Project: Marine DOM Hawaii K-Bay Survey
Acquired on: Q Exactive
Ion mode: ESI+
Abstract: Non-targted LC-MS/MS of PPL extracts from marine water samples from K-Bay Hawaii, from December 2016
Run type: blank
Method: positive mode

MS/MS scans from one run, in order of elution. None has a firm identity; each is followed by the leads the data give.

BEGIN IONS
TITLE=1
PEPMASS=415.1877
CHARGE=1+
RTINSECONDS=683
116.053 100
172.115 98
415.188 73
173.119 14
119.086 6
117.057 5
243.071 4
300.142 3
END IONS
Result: C18H36N2NaOS3+; most likely C18H36N2OS3 as [M+Na]+. No structure assigned. Another ion of the same compound would help confirm this.
Peak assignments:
415.188 = C18H36N2NaOS3+ precursor
172.115 = C9H18NS+
119.086 = C9H11+
116.053 = C5H10NS+

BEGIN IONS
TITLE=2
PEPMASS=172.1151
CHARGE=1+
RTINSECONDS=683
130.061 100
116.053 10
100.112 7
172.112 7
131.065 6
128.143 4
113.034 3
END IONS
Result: Ion formula probably C9H18NS+. This spectrum alone may not be enough to confirm it. Some main peaks are unassigned, so the spectrum may be mixed.

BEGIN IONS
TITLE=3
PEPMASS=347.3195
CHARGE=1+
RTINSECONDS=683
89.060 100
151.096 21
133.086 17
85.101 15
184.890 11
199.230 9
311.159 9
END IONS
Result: No confident formula. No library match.

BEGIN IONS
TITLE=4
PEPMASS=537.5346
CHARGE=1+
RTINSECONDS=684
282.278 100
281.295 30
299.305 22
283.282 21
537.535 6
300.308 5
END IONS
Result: [M+H]+ of C34H68N2O2; a weak lead is N-[2-(hexadecanoylamino)ethyl]hexadecanamide, CCCCCCCCCCCCCCCC(=O)NCCNC(=O)CCCCCCCCCCCCCCC or something close to it. Class: Fatty Acyls.
Peak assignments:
537.535 = C34H69N2O2+ precursor
299.305 = C18H39N2O+
282.278 = C18H36NO+
281.295 = C18H37N2+
Possible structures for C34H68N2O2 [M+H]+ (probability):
N-[2-(hexadecanoylamino)ethyl]hexadecanamide, CCCCCCCCCCCCCCCC(=O)NCCNC(=O)CCCCCCCCCCCCCCC (0.68)
something else (0.32)

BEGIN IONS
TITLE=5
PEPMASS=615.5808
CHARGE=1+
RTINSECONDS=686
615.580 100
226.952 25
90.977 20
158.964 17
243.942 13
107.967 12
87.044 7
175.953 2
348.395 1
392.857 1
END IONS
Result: Reads as inorganic or metal-containing ion.

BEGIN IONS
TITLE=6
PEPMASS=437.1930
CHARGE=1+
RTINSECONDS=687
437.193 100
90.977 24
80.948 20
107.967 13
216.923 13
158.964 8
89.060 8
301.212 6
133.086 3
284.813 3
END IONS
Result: Ion formula probably C24H30NaO6+. This spectrum alone may not be enough to confirm it.

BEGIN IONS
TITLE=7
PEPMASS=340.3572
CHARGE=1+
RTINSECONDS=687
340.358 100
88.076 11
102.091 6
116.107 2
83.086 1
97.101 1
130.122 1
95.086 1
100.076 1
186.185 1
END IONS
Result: [M+H]+ of C22H45NO; a weak lead is Docosanamide, CCCCCCCCCCCCCCCCCCCCCC(N)=O or something close to it. Class: Fatty Acyls.
Peak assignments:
340.358 = C22H46NO+ precursor
186.185 = C11H24NO+
130.122 = C7H16NO+
116.107 = C6H14NO+
102.091 = C5H12NO+
100.076 = C5H10NO+
97.101 = C7H13+
95.086 = C7H11+
88.076 = C4H10NO+
83.086 = C6H11+
Possible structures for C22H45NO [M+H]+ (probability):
Docosanamide, CCCCCCCCCCCCCCCCCCCCCC(N)=O (0.66)
amylamine-C17:0, CCCCCCCCCCCCCCCCC(=O)NCCCCC (0.04)
something else (0.30)

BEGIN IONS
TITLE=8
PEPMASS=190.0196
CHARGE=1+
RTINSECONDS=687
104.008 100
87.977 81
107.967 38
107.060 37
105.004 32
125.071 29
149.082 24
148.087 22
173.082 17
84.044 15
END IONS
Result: No confident formula. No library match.

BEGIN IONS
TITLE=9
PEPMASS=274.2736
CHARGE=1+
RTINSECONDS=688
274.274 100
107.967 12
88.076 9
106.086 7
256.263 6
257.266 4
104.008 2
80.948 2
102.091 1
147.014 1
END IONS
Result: The ion is C16H36NO2+.
Peak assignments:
274.274 = C16H36NO2+ precursor
256.263 = C16H34NO+ loss of H2O
106.086 = C4H12NO2+
102.091 = C5H12NO+
88.076 = C4H10NO+

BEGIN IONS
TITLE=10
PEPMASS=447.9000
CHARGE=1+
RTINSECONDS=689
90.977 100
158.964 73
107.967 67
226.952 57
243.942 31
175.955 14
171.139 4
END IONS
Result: Reads as inorganic or metal-containing ion.

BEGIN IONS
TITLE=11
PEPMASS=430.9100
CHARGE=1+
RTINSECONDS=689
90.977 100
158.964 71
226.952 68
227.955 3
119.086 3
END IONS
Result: Reads as inorganic or metal-containing ion.

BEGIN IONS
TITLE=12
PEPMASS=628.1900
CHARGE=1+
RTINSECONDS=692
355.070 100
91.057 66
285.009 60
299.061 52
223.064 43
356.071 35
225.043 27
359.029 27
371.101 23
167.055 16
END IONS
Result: Reads as siloxane background ion.

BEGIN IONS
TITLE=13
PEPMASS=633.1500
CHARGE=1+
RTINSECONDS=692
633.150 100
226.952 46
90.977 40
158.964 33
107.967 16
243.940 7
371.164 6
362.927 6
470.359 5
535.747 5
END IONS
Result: No confident formula. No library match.

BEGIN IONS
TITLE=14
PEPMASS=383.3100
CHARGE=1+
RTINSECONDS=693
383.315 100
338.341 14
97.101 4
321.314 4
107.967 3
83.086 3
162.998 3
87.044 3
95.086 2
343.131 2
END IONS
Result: No confident formula. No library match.

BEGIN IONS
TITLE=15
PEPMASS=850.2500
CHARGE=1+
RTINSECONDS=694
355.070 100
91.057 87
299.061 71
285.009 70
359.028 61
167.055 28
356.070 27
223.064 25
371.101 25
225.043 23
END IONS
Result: Reads as siloxane background ion.
